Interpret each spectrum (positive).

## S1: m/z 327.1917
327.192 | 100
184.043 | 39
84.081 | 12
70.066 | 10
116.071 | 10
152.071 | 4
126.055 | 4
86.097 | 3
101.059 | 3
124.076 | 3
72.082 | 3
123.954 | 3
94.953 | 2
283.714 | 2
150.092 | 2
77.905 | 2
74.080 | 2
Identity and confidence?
By mass alone: 152.071 C8H10NO2+, 150.092 C9H12NO+, 124.076 C7H10NO+, 116.071 C5H10NO2+, 86.097 C5H12N+, 84.081 C5H10N+, 72.082 C4H10N+, 70.066 C4H8N+. Often a marker: 84.081 (lysine or pipecolate immonium), 70.066 (proline immonium); isomers are possible. RT 2.0 min.

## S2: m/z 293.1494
293.151 | 100 (precursor)
84.081 | 30 (C5H10N+)
86.097 | 11 (C5H12N+)
72.082 | 10 (C4H10N+)
70.066 | 7 (C4H8N+)
114.103 | 7
176.070 | 7 (C10H10NO2+)
120.081 | 6 (C8H10N+)
214.119 | 6
55.055 | 6 (C4H7+)
275.139 | 6 (C15H19N2O3+ (H2O lost))
163.087 | 5 (C9H11N2O+)
164.908 | 4
206.117 | 4
130.065 | 4 (C9H8N+)
100.076 | 4 (C5H10NO+)
96.044 | 4 (C5H6NO+)
100.028 | 4
79.084 | 4
Best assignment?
Tentative composition C15H21N2O4+. RT 2.6 min.

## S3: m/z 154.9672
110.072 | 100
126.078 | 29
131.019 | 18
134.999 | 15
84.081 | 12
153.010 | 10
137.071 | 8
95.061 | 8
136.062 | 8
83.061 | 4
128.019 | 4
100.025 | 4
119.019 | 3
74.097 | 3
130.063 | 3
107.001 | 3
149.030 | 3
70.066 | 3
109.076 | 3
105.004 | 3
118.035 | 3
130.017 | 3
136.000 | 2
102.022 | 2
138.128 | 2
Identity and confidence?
Unknown. RT 0.2 min.

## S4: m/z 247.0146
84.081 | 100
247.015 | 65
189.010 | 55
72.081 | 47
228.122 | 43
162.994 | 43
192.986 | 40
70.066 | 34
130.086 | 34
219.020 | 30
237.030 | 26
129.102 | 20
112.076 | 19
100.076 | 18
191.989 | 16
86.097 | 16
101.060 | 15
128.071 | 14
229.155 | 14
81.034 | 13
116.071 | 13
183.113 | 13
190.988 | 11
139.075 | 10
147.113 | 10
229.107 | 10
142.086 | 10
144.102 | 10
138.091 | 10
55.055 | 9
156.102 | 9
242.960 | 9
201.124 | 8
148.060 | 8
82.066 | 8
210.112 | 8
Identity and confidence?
Neutral losses: CO to 219.020. By mass alone: 81.034 C5H5O+. RT 0.3 min.

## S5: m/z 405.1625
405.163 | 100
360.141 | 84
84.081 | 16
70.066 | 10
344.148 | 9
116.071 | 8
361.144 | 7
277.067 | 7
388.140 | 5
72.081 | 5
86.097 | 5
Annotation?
Tentative formulas, best first: C24H25N2O2S+ 0.53; C18H26N2NaO7+ 0.28. The first would be C24H24N2O2S as [M+H]+. Under C24H25N2O2S+: peaks explained: 360.141 C23H22NOS+, 344.148 C23H22NS+, 277.067 C18H13OS+, 116.071 C5H10NO2+, 86.097 C5H12N+, 84.081 C5H10N+, 72.081 C4H10N+, 70.066 C4H8N+. Neutral losses: CH3NO to 360.141. RT 2.1 min.

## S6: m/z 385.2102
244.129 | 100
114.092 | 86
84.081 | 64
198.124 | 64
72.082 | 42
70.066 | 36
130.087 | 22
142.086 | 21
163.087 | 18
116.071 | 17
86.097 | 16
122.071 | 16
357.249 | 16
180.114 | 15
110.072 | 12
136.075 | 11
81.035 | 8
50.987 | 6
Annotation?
By mass alone: 142.086 C7H12NO2+, 130.087 C6H12NO2+, 122.071 C6H8N3+, 116.071 C5H10NO2+, 114.092 C6H12NO+, 110.072 C5H8N3+, 86.097 C5H12N+, 84.081 C5H10N+, 72.082 C4H10N+, 70.066 C4H8N+. Often a marker: 86.097 (leucine or isoleucine immonium), 84.081 (lysine or pipecolate immonium), 70.066 (proline immonium); isomers are possible. RT 0.6 min.

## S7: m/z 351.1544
351.155 | 100 (precursor)
84.081 | 81 (C5H10N+)
70.066 | 22 (C4H8N+)
333.143 | 22
130.087 | 18 (C6H12NO2+)
86.097 | 17 (C5H12N+)
101.060 | 16 (C5H9O2+)
116.071 | 13 (C5H10NO2+)
110.071 | 11
122.027 | 11
251.102 | 11
84.045 | 11 (C4H6NO+)
128.071 | 10 (C6H10NO2+)
72.081 | 9 (C4H10N+)
122.071 | 9
83.050 | 8 (C5H7O+)
195.025 | 8
55.055 | 7 (C4H7+)
161.071 | 7 (C9H9N2O+)
110.061 | 7 (C6H8NO+)
215.081 | 7 (C12H11N2O2+)
82.066 | 7 (C5H8N+)
261.122 | 7
127.040 | 6 (C6H7O3+)
223.021 | 6
120.081 | 6 (C8H10N+)
129.103 | 6 (C6H13N2O+)
81.034 | 6 (C5H5O+)
142.086 | 6 (C7H12NO2+)
287.139 | 5 (C16H19N2O3+ (CH2O2 + H2O lost))
208.097 | 5 (C11H14NO3+)
164.107 | 5 (C10H14NO+)
316.130 | 5
223.143 | 5
56.050 | 5 (C3H6N+)
306.187 | 4
Annotation?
Tentative composition C17H23N2O6+. RT 0.5 min.

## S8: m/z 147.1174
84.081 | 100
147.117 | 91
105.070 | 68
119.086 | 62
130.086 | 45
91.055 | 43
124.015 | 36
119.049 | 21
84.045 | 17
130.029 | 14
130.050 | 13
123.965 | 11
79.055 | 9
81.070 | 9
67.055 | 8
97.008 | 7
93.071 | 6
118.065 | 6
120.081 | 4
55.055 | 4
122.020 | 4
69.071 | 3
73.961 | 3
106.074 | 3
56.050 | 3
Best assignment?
Neutral losses: C2H4 to 119.086, C3H6 to 105.070, C4H8 to 91.055. By mass alone: 119.086 C9H11+, 105.070 C8H9+, 93.071 C7H9+, 91.055 C7H7+, 81.070 C6H9+, 79.055 C6H7+. Often a marker: 91.055 (benzyl or tropylium); isomers are possible. RT 3.4 min.

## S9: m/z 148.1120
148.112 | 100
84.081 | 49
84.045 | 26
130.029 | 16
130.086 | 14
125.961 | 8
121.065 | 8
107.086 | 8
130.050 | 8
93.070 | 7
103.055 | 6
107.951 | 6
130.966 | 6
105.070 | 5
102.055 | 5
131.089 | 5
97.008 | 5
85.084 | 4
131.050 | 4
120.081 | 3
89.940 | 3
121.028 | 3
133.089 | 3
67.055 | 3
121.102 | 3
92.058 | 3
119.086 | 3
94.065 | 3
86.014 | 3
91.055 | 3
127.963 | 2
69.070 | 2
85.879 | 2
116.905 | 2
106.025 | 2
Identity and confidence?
Ion formula C10H14N+; adduct and structure open. May be an in-source fragment. RT 2.4 min.

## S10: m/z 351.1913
351.192 | 100 (precursor)
84.081 | 41 (C5H10N+)
122.071 | 34
86.097 | 21 (C5H12N+)
70.066 | 17 (C4H8N+)
233.128 | 16 (C13H17N2O2+)
81.034 | 15 (C5H5O+)
116.071 | 13 (C5H10NO2+)
130.087 | 10 (C6H12NO2+)
251.139 | 10 (C13H19N2O3+)
101.060 | 8 (C5H9O2+)
72.082 | 7 (C4H10N+)
341.383 | 6
333.140 | 6
136.075 | 5
228.104 | 5
135.998 | 5
83.049 | 5 (C5H7O+)
112.004 | 5 (C4H2NO3+)
179.065 | 4
55.055 | 4 (C4H7+)
56.050 | 4 (C3H6N+)
102.117 | 4
Which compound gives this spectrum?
Tentative composition C18H27N2O5+. Another ion of the same compound would help confirm this. RT 2.2 min.

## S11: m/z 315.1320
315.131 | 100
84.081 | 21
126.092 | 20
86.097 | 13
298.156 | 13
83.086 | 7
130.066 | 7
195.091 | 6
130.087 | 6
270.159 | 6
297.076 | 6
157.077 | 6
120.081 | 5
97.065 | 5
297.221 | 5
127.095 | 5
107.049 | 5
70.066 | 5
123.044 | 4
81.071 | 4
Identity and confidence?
By mass alone: 130.087 C6H12NO2+, 130.066 C9H8N+, 126.092 C7H12NO+, 120.081 C8H10N+, 107.049 C7H7O+, 97.065 C6H9O+, 86.097 C5H12N+, 84.081 C5H10N+, 83.086 C6H11+, 81.071 C6H9+, 70.066 C4H8N+. Often a marker: 130.066 (indole methylene), 120.081 (phenylalanine immonium), 86.097 (leucine or isoleucine immonium); isomers are possible. RT 3.3 min.

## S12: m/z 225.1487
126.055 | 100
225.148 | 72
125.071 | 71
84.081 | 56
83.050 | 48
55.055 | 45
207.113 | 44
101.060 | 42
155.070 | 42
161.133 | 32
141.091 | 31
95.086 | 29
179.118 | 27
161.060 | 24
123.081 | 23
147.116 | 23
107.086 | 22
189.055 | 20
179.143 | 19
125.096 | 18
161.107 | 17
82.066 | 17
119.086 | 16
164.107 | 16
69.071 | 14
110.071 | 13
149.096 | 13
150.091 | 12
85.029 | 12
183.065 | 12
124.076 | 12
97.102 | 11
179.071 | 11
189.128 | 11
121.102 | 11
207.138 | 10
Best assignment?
Neutral losses: 2 H2O to 189.128, CH2O2 to 179.143, CH2O2 + H2O to 161.133. By mass alone: 164.107 C10H14NO+, 161.133 C12H17+, 149.096 C10H13O+, 147.116 C11H15+, 125.096 C8H13O+, 123.081 C8H11O+, 119.086 C9H11+, 107.086 C8H11+, 101.060 C5H9O2+, 97.102 C7H13+, 95.086 C7H11+, 85.029 C4H5O2+, 83.050 C5H7O+, 69.071 C5H9+, 55.055 C4H7+. RT 2.4 min.

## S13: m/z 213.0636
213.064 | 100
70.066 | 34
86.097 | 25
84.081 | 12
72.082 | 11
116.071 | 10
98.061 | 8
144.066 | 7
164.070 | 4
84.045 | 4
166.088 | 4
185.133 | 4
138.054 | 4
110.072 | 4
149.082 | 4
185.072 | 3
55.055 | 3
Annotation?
Tentative composition C10H10N2NaO2+. Another ion of the same compound would help confirm this. RT 2.9 min.

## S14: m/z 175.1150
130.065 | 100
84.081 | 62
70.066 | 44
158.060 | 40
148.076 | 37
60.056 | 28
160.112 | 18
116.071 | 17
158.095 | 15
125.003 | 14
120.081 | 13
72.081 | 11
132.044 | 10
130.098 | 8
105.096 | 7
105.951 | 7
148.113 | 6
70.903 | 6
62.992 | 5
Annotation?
No confident match or formula. RT 2.2 min.

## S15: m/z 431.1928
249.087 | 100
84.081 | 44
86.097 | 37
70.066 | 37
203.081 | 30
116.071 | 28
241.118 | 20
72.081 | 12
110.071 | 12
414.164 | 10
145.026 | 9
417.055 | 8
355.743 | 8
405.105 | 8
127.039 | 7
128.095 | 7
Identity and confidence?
Tentative formulas, best first: C21H27N4O6+ 0.64. The first would be C21H26N4O6 as [M+H]+. Under C21H27N4O6+: peaks explained: 249.087 C12H13N2O4+, 241.118 C11H17N2O4+, 203.081 C11H11N2O2+, 127.039 C6H7O3+, 116.071 C5H10NO2+, 110.071 C5H8N3+, 86.097 C5H12N+, 84.081 C5H10N+, 72.081 C4H10N+, 70.066 C4H8N+. RT 2.8 min.

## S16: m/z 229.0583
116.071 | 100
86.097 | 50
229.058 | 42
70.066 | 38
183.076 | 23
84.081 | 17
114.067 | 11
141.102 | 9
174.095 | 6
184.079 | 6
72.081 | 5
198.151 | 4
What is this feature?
Tentative formulas, best first: C5H14N2O6P+ 0.19. By mass alone: 116.071 C5H10NO2+, 70.066 C4H8N+. Often a marker: 70.066 (proline immonium); isomers are possible. RT 1.1 min.

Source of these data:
Organism or sample type: Rattus norvegicus
Mass spectrometer: Q Exactive
Strain: Sprague Dawley
Treatment: control diet
Material: feces
Extract: methanol-water methanol-water (1:1)
Method: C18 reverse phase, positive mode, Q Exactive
Time: time point 1
Latitude and longitude as deposited: 42.06 N, 87.67 W
Dataset: ONR Primary - Stool and Plasma
